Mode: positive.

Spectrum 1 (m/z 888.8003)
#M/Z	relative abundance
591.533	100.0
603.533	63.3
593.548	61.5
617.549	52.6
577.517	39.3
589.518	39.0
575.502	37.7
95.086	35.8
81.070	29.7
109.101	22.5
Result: Ion formula C56H106NO6+; adduct and structure open. Likely class: Glycerolipids. RT 17.9 min. Collision energy 25.

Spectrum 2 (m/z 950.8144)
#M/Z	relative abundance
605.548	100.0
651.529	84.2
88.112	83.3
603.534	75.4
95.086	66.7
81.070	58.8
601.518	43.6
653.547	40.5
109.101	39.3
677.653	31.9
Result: Ion formula C61H108NO6+; adduct and structure open. Likely class: Glycerolipids. RT 17.9 min. Collision energy 25.

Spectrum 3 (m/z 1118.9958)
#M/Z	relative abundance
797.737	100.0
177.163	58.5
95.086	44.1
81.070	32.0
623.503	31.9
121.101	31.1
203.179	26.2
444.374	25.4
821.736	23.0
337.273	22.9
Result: Tentative composition C71H133NNaO6+. Another ion of the same compound would help confirm this. RT 17.9 min. Collision energy 25.

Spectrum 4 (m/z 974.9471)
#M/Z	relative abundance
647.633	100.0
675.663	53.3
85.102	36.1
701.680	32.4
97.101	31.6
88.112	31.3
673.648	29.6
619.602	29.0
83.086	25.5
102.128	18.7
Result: Ion formula C63H124NO5+; adduct and structure open. Likely class: Glycerolipids. A better scan would help confirm this. RT 18.1 min. Collision energy 25.

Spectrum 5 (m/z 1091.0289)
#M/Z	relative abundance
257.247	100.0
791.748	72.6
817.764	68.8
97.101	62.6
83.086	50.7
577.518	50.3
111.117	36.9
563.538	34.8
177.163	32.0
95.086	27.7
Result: Low-mass fragments fit 111.117 C8H15+, 97.101 C7H13+, 95.086 C7H11+, 83.086 C6H11+. RT 17.8 min. Collision energy 25.

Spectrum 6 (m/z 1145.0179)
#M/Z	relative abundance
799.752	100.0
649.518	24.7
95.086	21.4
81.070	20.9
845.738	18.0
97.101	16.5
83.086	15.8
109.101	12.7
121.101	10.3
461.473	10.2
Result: Tentative composition C75H134NO6+. RT 18.0 min. Collision energy 25.

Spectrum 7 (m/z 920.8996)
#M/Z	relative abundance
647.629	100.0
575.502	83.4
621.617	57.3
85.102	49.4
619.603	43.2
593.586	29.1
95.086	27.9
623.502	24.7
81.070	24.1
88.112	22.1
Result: Ion formula C59H118NO5+; adduct and structure open. RT 17.9 min. Collision energy 25.

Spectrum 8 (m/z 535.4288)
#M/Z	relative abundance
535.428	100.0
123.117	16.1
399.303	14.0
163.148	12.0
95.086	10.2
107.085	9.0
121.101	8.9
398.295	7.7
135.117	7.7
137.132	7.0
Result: Low-mass fragments fit 135.117 C10H15+, 123.117 C9H15+, 121.101 C9H13+, 107.085 C8H11+, 95.086 C7H11+. RT 17.9 min. Collision energy 25.

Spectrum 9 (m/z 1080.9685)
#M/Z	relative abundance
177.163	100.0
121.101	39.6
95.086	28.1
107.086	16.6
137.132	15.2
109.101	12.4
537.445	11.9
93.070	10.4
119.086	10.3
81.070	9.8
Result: Low-mass fragments fit 137.132 C10H17+, 121.101 C9H13+, 109.101 C8H13+, 107.086 C8H11+, 95.086 C7H11+. RT 18.0 min. Collision energy 25.

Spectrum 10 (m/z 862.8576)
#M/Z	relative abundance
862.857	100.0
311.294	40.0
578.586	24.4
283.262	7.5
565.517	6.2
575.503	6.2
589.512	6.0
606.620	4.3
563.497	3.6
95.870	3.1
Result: Not annotated. RT 17.8 min. Collision energy 25.

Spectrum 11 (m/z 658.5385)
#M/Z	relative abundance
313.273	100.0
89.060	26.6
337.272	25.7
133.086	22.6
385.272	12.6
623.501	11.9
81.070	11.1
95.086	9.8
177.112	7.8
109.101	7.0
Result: Ion formula C41H72NO5+; adduct and structure open. RT 17.8 min. Collision energy 25.

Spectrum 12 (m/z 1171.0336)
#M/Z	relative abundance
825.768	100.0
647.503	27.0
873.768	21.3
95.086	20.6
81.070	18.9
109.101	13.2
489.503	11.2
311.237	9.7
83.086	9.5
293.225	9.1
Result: Tentative composition C77H136NO6+. RT 18.1 min. Collision energy 25.

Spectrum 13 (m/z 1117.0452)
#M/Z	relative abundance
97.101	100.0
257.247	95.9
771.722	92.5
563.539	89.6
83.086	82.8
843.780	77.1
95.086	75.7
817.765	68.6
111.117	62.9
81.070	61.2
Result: Low-mass fragments fit 111.117 C8H15+, 97.101 C7H13+, 95.086 C7H11+, 83.086 C6H11+, 81.070 C6H9+. RT 17.8 min. Collision energy 25.

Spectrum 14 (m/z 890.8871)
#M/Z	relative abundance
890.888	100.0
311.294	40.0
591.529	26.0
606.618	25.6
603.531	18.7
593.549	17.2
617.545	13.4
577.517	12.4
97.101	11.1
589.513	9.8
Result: Low-mass fragments fit 97.101 C7H13+. RT 18.0 min. Collision energy 25.

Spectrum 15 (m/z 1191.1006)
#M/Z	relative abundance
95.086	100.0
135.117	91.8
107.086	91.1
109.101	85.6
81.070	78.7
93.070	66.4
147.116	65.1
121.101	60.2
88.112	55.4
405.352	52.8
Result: Low-mass fragments fit 135.117 C10H15+, 109.101 C8H13+, 107.086 C8H11+, 95.086 C7H11+, 81.070 C6H9+. RT 18.0 min. Collision energy 25.

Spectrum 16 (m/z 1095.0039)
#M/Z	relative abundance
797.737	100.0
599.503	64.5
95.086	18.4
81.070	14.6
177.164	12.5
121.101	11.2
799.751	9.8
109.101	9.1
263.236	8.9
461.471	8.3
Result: Tentative composition C71H132NO6+. RT 18.0 min. Collision energy 25.

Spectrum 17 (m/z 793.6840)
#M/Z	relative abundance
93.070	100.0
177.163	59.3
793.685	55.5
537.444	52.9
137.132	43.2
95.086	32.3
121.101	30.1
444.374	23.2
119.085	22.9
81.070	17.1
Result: Low-mass fragments fit 137.132 C10H17+, 121.101 C9H13+, 119.085 C9H11+, 95.086 C7H11+, 93.070 C7H9+. RT 18.0 min. Collision energy 25.

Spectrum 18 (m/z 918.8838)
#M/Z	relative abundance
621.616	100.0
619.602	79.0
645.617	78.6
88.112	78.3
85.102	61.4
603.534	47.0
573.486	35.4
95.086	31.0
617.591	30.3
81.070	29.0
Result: Ion formula C59H116NO5+; adduct and structure open. RT 17.8 min. Collision energy 25.

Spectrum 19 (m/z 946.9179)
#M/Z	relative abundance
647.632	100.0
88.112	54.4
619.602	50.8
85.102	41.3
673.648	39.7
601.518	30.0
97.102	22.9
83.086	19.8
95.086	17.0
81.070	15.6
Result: Tentative composition C61H120NO5+. RT 17.9 min. Collision energy 25.

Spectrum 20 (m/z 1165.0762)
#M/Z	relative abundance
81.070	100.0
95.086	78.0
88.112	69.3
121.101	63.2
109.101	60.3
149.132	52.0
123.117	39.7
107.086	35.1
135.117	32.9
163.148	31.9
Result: Low-mass fragments fit 121.101 C9H13+, 109.101 C8H13+, 95.086 C7H11+, 88.112 C5H14N+, 81.070 C6H9+. RT 17.9 min. Collision energy 25.

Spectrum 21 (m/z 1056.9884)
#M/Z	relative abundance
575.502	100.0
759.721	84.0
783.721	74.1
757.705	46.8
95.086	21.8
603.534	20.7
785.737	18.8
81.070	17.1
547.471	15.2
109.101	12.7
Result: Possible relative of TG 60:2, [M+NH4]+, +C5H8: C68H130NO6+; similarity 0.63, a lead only. Low-mass fragments fit 109.101 C8H13+, 95.086 C7H11+, 81.070 C6H9+. RT 18.0 min. Collision energy 25.

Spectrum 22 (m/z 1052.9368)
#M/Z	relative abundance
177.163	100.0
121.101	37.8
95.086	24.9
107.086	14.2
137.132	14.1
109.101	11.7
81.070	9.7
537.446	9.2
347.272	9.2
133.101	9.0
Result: Low-mass fragments fit 137.132 C10H17+, 121.101 C9H13+, 109.101 C8H13+, 107.086 C8H11+, 95.086 C7H11+. RT 17.8 min. Collision energy 25.

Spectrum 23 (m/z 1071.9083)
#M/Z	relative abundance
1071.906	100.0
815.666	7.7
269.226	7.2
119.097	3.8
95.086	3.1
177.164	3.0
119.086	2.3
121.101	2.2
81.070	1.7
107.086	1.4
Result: Tentative composition C72H120NaO4+. A better scan would help confirm this. RT 17.9 min. Collision energy 25.
Structure candidates for C36H60O2 [2M+Na]+, most likely first: VAE 16:0, CCCCCCCCCCCCCCCC(=O)OCC=C(C)C=CC=C(C)C=CC1=C(C)CCCC1(C)C (30%); none of these (70%)

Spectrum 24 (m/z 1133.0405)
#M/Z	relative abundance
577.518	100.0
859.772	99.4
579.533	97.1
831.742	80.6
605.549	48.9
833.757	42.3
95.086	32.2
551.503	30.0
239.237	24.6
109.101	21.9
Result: Tentative composition C71H138NO8+. RT 17.8 min. Collision energy 25.

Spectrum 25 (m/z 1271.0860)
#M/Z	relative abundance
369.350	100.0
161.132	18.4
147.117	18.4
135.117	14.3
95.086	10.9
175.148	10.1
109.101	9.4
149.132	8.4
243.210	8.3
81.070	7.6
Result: Low-mass fragments fit 147.117 C11H15+, 135.117 C10H15+, 109.101 C8H13+, 95.086 C7H11+, 81.070 C6H9+. RT 18.0 min. Collision energy 25.

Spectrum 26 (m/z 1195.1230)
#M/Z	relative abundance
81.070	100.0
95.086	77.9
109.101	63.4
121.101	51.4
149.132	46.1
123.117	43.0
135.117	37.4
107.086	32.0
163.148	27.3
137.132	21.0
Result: Low-mass fragments fit 149.132 C11H17+, 121.101 C9H13+, 109.101 C8H13+, 95.086 C7H11+, 81.070 C6H9+. RT 17.9 min. Collision energy 25.

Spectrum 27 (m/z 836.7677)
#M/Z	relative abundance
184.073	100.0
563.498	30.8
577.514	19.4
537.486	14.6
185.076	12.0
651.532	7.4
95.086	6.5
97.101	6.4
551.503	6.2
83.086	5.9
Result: Low-mass fragments fit 97.101 C7H13+, 95.086 C7H11+, 83.086 C6H11+. RT 17.8 min. Collision energy 25.

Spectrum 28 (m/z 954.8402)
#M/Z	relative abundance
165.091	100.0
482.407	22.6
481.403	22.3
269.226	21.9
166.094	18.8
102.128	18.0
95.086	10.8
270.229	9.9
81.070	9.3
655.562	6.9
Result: Tentative composition C61H110NO6+. RT 17.8 min. Collision energy 25.

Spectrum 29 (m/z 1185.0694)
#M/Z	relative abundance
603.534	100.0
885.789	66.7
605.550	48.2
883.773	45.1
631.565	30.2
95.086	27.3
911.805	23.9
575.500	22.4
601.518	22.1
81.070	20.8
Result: Low-mass fragments fit 95.086 C7H11+, 81.070 C6H9+. RT 17.8 min. Collision energy 25.

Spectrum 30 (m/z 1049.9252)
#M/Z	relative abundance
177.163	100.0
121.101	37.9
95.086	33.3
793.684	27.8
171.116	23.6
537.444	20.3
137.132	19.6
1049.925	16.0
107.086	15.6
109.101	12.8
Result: Tentative composition C72H121O4+. Another ion of the same compound would help confirm this. RT 17.9 min. Collision energy 25.

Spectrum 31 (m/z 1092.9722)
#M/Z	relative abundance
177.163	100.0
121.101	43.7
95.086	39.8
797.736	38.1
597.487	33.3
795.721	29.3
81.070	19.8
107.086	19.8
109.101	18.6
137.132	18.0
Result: Low-mass fragments fit 121.101 C9H13+, 109.101 C8H13+, 107.086 C8H11+, 95.086 C7H11+, 81.070 C6H9+. RT 17.9 min. Collision energy 25.

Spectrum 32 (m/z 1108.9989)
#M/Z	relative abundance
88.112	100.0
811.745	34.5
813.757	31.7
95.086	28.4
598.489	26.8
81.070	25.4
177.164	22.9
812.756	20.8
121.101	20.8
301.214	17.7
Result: Low-mass fragments fit 121.101 C9H13+, 95.086 C7H11+, 88.112 C5H14N+, 81.070 C6H9+. RT 17.9 min. Collision energy 25.

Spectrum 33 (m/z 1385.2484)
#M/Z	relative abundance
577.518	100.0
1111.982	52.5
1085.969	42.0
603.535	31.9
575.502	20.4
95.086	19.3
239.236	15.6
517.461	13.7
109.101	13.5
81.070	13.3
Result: Low-mass fragments fit 109.101 C8H13+, 95.086 C7H11+, 81.070 C6H9+. RT 18.0 min. Collision energy 25.

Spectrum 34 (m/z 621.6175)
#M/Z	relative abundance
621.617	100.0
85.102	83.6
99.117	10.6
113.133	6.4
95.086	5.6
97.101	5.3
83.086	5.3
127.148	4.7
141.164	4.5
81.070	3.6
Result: Formula candidates: C41H81O3+, score 0.86. If right, neutral C41H80O3, [M+H]+. Low-mass fragments fit 113.133 C8H17+, 99.117 C7H15+, 97.101 C7H13+, 95.086 C7H11+, 85.102 C6H13+. RT 17.9 min. Collision energy 25.

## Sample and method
Mass spectrometer: Thermo Q Exactive Plus Orbitrap
Method: positive mode, reversed phase C18
Run type: pooled QC
Run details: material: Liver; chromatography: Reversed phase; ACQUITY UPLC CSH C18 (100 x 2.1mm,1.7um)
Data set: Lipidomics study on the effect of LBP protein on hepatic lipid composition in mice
